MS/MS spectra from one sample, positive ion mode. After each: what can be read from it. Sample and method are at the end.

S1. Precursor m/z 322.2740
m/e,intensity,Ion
67.0544,0.17,C5H7+
69.0701,0.04,C5H9+
70.0653,0.17,C4H8N+
72.0810,1.00,C4H10N+
79.0544,0.07,C6H7+
81.0702,0.15,C6H9+
91.0543,0.02,
93.0703,0.08,C7H9+
95.0859,0.09,C7H11+
98.0604,0.97,C5H8NO+
107.0859,0.08,C8H11+
109.1017,0.03,
114.0919,0.06,C6H12NO+
121.1017,0.08,C9H13+
135.1173,0.05,C10H15+
140.1077,0.07,C8H14NO+
154.1235,0.10,
233.1913,0.03,
Result: Ion C20H36NO2+, likely [M+H]+ of C20H35NO2; structure open. (p = 0.86). Observed at 789 s.

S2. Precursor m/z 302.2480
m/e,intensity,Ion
67.0544,0.24,C5H7+
70.0653,0.24,C4H8N+
72.0810,0.97,C4H10N+
79.0545,0.21,C6H7+
81.0702,0.15,C6H9+
91.0546,0.19,C7H7+
93.0703,0.23,C7H9+
95.0859,0.14,C7H11+
98.0604,1.00,C5H8NO+
105.0704,0.12,C8H9+
107.0860,0.14,C8H11+
114.0919,0.06,C6H12NO+
119.0862,0.13,C9H11+
121.1018,0.05,C9H13+
133.1019,0.12,C10H13+
140.1079,0.08,
147.1177,0.07,
189.1652,0.05,
Result: A weak lead: FA 16:4 amide of pyrrolidine, C20H31NO, [M+H]+. (p = 0.62). Observed at 789 s.

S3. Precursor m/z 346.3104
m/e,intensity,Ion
67.0539,0.21,C5H7+
69.0696,0.32,C5H9+
70.0648,0.05,C4H8N+
72.0805,0.03,
79.0539,0.04,C6H7+
81.0696,0.16,C6H9+
84.0805,0.23,C5H10N+
86.0961,1.00,C5H12N+
93.0696,0.07,C7H9+
95.0852,0.14,C7H11+
98.0602,0.03,
107.0852,0.05,C8H11+
109.1008,0.06,C8H13+
112.0754,0.73,C6H10NO+
121.1005,0.06,C9H13+
154.1222,0.10,C9H16NO+
168.1379,0.04,
346.3104,0.04,precursor
Result: Ion C23H40NO+, likely [M+H]+ of C23H39NO; structure open. Likely class: Piperidines. (p = 0.96). Observed at 791 s.

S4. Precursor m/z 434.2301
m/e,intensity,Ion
72.0805,0.09,C4H10N+
78.8909,0.06,
93.0541,0.07,C3H9O3+
95.0265,0.06,
121.0496,0.23,C4H9O4+
200.1039,0.08,C11H15NNaO+
243.1601,0.23,
263.2951,0.06,
270.1114,0.10,C16H16NO3+
281.8720,0.07,
283.0816,0.14,C14H14NNaO4+•
284.0898,0.25,C14H15NNaO4+
298.1057,1.00,C17H16NO4+
299.1128,0.15,C15H18NNaO4+•
379.0125,0.05,
416.3076,0.09,
434.2316,0.52,precursor
Result: Ion C25H33NNaO4+, likely [M+Na]+ of C25H33NO4; structure open. Likely class: Quinolines and derivatives. A better scan would help confirm this. (p = 0.73). Observed at 789 s.

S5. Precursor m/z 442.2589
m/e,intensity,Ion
70.0650,0.07,C4H8N+
72.0807,0.28,C4H10N+
86.0964,0.04,C5H12N+
93.0698,0.08,C7H9+
98.0600,0.23,C5H8NO+
121.1011,0.04,C9H13+
126.0912,0.09,C7H12NO+
135.1166,0.04,
161.1324,0.08,C12H17+
189.1275,0.09,C13H17O+
191.0703,0.05,C11H11O3+
195.0650,0.38,C10H11O4+
209.0809,0.13,C11H13O4+
220.0367,0.07,
233.0809,0.05,C13H13O4+
235.0601,1.00,C12H11O5+
260.2007,0.09,C17H26NO+
306.1333,0.37,C16H20NO5+
Result: Ion C26H36NO5+, likely [M+H]+ of C26H35NO5; structure open. (p = 0.80). Observed at 790 s.

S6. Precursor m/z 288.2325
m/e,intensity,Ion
67.0540,0.36,C5H7+
69.0696,0.60,C5H9+
79.0540,0.20,C6H7+
81.0696,0.22,C6H9+
84.0805,0.41,C5H10N+
86.0961,0.57,C5H12N+
91.0540,0.22,C7H7+
93.0696,0.26,C7H9+
95.0853,0.18,C7H11+
105.0697,0.19,C8H9+
106.0860,0.11,
107.0490,0.10,C7H7O+
107.0852,0.14,C8H11+
112.0755,1.00,C6H10NO+
119.0854,0.21,C9H11+
133.0646,0.16,C9H9O+
138.0913,0.25,C8H12NO+
178.1227,0.11,C11H16NO+
Result: A weak lead: FA 14:4 amide of piperidine, C19H29NO, [M+H]+. (p = 0.50). Observed at 791 s.

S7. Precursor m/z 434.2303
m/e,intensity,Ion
121.0497,0.04,
283.0823,0.27,
283.1123,0.04,
298.1055,1.00,C15H17NNaO4+
434.2316,0.44,precursor
Result: Ion C25H33NNaO4+, likely [M+Na]+ of C25H33NO4; structure open. Likely class: Quinolines and derivatives. (p = 0.79). Observed at 791 s.

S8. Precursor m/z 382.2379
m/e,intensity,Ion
65.0207,0.05,
70.0648,0.29,C4H8N+
72.0805,1.00,C4H10N+
81.0697,0.07,C6H9+
84.0806,0.25,C5H10N+
91.0197,0.06,
98.0599,0.33,C5H8NO+
131.0489,0.13,C9H7O+
135.0439,0.95,C8H7O2+
145.0645,0.11,C10H9O+
161.0597,0.43,C10H9O2+
175.0756,0.45,C11H11O2+
241.7944,0.05,
309.8989,0.05,
Result: [M+H]+ of C24H31NO3; a weak lead is O=C(C=CC=CCCCCCCC=Cc1ccc2c(c1)OCO2)N1CCCC1 or something close to it. Likely class: Benzodioxoles. (p = 0.57). Observed at 791 s.
Candidates for C24H31NO3 [M+H]+, with the chance of each: O=C(C=CC=CCCCCCCC=Cc1ccc2c(c1)OCO2)N1CCCC1 (57%); not listed (43%)

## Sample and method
Sample origin: Piper
Mass spectrometer: Orbitrap ID-X
Preparation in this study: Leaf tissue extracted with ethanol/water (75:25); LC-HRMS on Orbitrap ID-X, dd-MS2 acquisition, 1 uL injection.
Extract: ethanol/water 75:25
Material: leaf
Method: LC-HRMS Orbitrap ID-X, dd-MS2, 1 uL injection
Dataset: Piper Plants LC-HRMS Screening
Accession: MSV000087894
